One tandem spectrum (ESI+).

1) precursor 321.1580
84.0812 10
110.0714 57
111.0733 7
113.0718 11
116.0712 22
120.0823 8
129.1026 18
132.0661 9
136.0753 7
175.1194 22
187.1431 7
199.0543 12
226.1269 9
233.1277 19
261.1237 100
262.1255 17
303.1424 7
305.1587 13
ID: Low-mass fragments fit 132.0661 C5H10NO3+, 129.1026 C6H13N2O+, 116.0712 C5H10NO2+, 113.0718 C5H9N2O+, 84.0812 C5H10N+. tR 1.0 min.

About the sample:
Organism or sample type: Parabacteroides merdae
Instrument: maXis
Medium: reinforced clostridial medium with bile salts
Time: 72 h anaerobic incubation
Strain: Parabacteroides merdae CL03T12C32
Extract: methanol
Method: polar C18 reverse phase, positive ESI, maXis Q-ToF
Material: bacterial culture
Title: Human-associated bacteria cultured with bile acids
